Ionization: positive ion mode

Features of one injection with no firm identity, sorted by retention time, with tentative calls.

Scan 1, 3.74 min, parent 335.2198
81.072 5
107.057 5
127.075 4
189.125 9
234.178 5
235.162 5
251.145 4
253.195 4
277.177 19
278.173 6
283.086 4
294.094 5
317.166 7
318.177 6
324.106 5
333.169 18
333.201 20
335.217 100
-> Tentative composition C18H32NaO4+.

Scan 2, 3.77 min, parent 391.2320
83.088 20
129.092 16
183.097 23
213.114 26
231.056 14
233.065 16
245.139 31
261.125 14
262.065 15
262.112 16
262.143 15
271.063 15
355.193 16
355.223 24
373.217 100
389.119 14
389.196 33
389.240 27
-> Tentative composition C19H35O8+. This scan alone may not settle the call.

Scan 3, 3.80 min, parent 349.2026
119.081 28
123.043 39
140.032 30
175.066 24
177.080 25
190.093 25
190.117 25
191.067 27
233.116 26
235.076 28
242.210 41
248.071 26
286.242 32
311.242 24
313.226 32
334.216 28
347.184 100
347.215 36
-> Precursor loses HCl to 313.226. Low-mass fragments fit 119.081 C4H11N2O2+.

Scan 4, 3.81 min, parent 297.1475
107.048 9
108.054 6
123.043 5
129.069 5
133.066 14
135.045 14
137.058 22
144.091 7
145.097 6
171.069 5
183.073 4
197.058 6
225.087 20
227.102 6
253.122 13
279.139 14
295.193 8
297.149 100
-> Ion formula C19H21O3+; adduct and structure open. This scan alone may not settle the call.

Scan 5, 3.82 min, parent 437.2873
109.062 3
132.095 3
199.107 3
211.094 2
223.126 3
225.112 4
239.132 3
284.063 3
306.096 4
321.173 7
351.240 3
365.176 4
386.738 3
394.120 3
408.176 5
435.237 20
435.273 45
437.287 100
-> Tentative composition C25H41O6+. This scan alone may not settle the call.

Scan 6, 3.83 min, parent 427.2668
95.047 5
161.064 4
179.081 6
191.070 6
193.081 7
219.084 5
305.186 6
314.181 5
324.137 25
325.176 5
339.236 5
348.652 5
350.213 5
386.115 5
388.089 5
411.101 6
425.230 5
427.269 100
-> Tentative composition C23H39O7+. This scan alone may not settle the call.

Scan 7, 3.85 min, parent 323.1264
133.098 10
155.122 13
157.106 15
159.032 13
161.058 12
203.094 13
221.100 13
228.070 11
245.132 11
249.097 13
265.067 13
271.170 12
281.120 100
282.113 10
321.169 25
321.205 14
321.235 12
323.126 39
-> Tentative composition C20H19O4+. This scan alone may not settle the call.

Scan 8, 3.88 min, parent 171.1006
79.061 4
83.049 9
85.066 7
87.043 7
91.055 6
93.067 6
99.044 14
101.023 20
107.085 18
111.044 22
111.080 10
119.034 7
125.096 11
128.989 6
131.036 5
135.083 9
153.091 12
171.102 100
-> Ion C9H15O3+, likely [M+H]+ of C9H14O3; structure open. This scan alone may not settle the call.
Annotated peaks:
- 83.049: C5H7O+ (loss of C4H8O2)
- 91.055: C7H7+ (loss of C2H8O3)
- 99.044: C5H7O2+ (loss of C4H8O)
- 101.023: C4H5O3+ (loss of C5H10)
- 107.085: C8H11+ (loss of CH2O2 + H2O)
- 111.044: C6H7O2+ (loss of C3H8O)
- 111.080: C7H11O+ (loss of C2H4O2)
- 125.096: C8H13O+ (loss of CH2O2)
- 153.091: C9H13O2+ (loss of H2O)
- 171.102: C9H15O3+ (precursor)
Ranked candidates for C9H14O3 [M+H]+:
- 0.10 4-methoxy-2-propyl-2,3-dihydropyran-6-one, CCCC1CC(OC)=CC(=O)O1
- 0.90 not listed
